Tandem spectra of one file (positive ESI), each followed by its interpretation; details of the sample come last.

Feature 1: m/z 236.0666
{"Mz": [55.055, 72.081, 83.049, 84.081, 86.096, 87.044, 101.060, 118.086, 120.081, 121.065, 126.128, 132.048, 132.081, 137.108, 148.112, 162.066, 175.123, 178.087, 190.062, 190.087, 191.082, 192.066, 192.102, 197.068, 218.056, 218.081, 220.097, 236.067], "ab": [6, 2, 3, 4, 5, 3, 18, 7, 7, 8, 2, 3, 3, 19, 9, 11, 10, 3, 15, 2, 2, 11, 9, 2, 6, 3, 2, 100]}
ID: Tentative composition C10H10N3O4+. It comes off at 0.9 min.

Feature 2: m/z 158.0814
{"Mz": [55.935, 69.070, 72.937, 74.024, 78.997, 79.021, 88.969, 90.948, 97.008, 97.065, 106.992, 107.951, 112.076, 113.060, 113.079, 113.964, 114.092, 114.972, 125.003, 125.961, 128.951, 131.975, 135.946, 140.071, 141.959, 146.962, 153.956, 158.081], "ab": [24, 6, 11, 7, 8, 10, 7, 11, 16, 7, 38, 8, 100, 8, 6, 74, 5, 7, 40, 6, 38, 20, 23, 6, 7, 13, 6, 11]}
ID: Ion C7H12NO3+, likely [M+H]+ of C7H11NO3; structure open. Some main peaks are unassigned, so the spectrum may be mixed. It comes off at 0.8 min.

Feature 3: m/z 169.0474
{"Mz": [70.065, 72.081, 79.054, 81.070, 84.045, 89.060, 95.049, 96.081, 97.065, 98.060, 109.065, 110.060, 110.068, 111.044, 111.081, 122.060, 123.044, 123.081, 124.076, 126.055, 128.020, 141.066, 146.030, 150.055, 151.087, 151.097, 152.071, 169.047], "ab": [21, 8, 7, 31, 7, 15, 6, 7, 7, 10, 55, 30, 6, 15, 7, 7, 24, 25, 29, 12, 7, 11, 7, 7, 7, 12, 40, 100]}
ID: Fragments with one fitting formula: 97.065 C6H9O+, 89.060 C4H9O2+. Commonly read as 89.060 (polyethylene glycol unit), though other structures fit. It comes off at 0.9 min.

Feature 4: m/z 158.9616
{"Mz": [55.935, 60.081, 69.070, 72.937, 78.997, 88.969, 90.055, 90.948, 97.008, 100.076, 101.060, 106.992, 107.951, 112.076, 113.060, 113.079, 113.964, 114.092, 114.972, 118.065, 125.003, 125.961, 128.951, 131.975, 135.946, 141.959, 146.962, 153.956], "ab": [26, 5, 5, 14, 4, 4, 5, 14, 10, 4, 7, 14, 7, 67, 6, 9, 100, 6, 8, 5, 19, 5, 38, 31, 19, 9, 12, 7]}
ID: Reads as inorganic or metal-containing ion. (p = 0.80). It comes off at 0.8 min.

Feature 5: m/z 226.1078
{"Mz": [55.055, 70.066, 81.034, 83.049, 84.045, 84.081, 85.029, 86.097, 101.060, 116.071, 126.055, 127.039, 127.059, 141.023, 145.050, 152.071, 159.033, 167.002, 180.066, 181.097, 182.082, 185.013, 203.023, 204.026, 208.097, 209.092, 221.034, 226.108], "ab": [19, 9, 6, 8, 6, 4, 9, 7, 27, 6, 68, 6, 4, 9, 5, 7, 7, 4, 8, 7, 5, 27, 51, 4, 5, 4, 12, 100], "assignment": ["C4H7+", "C4H8N+", "C5H5O+", "C5H7O+", "C4H6NO+", "C5H10N+", "C4H5O2+", "C5H12N+", "C5H9O2+", "C5H10NO2+", "C6H8NO2+", "C6H7O3+ loss of C5H9NO", "", "", "C6H9O4+ loss of C5H7N", "C8H10NO2+ loss of C3H6O2", "", "", "C9H10NO3+ loss of C2H6O", "", "C9H12NO3+ loss of C2H4O", "", "", "", "C11H14NO3+ loss of H2O", "", "", "C11H16NO4+ precursor"]}
ID: Ion C11H16NO4+, likely [M+H]+ of C11H15NO4; structure open. (p = 0.85). It comes off at 0.8 min.
Structure candidates for C11H15NO4 [M+H]+, most likely first: 0.25 5-(3-hydroxy-2-methyl-4-oxo-1-pyridinyl)pentanoic acid, Cc1c(O)c(=O)ccn1CCCCC(=O)O; 0.04 Cc1cc(O)cc(=O)n1CCCCC(=O)O (in silico); 0.71 something else

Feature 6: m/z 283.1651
{"Mz": [55.055, 59.050, 70.065, 73.029, 81.034, 83.061, 84.064, 84.081, 89.060, 97.029, 101.060, 120.081, 133.086, 136.076, 140.071, 152.032, 160.076, 165.103, 183.113, 184.117, 239.149, 242.011, 259.999, 283.165], "ab": [4, 1, 1, 1, 1, 15, 1, 1, 1, 1, 8, 1, 1, 1, 1, 1, 1, 1, 20, 2, 1, 1, 1, 100], "assignment": ["C4H7+", "", "C4H8N+", "", "", "C4H7N2+", "", "C5H10N+", "", "", "C5H9O2+", "", "", "", "C7H10NO2+", "", "", "", "C9H15N2O2+", "", "", "", "", "C14H23N2O4+ precursor"]}
ID: Tentative composition C14H23N2O4+. (p = 0.62). It comes off at 1.0 min.
Structure candidates for C14H23N2O4 [M]+, most likely first: 0.16 Cc1n(CCCCC(=O)O)cc[n+]1CCCCC(=O)O (in silico); 0.84 something else

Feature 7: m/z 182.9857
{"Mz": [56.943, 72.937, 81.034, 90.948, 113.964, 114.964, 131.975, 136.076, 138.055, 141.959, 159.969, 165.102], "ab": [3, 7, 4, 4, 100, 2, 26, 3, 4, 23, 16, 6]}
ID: Reads as inorganic or metal-containing ion. (p = 0.80). It comes off at 0.9 min.

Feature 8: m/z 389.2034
{"Mz": [57.070, 71.086, 72.081, 83.061, 84.045, 84.081, 86.097, 101.071, 129.066, 129.103, 132.102, 146.093, 149.024, 167.034, 167.082, 195.077, 203.023, 212.103, 213.087, 230.114, 240.098, 241.083, 243.134, 258.109, 307.165, 355.187, 371.193, 389.203], "ab": [7, 12, 3, 4, 8, 3, 17, 3, 5, 5, 21, 3, 77, 7, 3, 4, 3, 8, 3, 3, 9, 5, 4, 3, 2, 2, 11, 100], "assignment": ["C4H9+", "C5H11+", "", "C4H7N2+", "C4H6NO+", "C5H10N+", "C5H12N+", "", "C5H9N2O2+", "C6H13N2O+", "C6H14NO2+", "C5H12N3O2+", "C8H5O3+", "C8H7O4+", "", "C9H11N2O3+", "", "C9H14N3O3+", "", "", "C10H14N3O4+", "C10H13N2O5+", "C11H19N2O4+", "C10H16N3O5+", "", "", "C16H27N4O6+ loss of H2O", "C16H29N4O7+ precursor"]}
ID: Ion C16H29N4O7+, likely [M+H]+ of C16H28N4O7; structure open. A better scan would help confirm this. (p = 0.93). It comes off at 1.0 min.
Structure candidates for C16H28N4O7 [M+H]+, most likely first: 0.16 Glu-Gln-Leu, CC(C)CC(NC(=O)C(CCC(N)=O)NC(=O)C(N)CCC(=O)O)C(=O)O; 0.06 Gln-Glu-Leu, CC(C)CC(NC(=O)C(CCC(=O)O)NC(=O)C(N)CCC(N)=O)C(=O)O; 0.03 Glu-Gln-Ile, CCC(C)C(NC(=O)C(CCC(N)=O)NC(=O)C(N)CCC(=O)O)C(=O)O; 0.75 something else

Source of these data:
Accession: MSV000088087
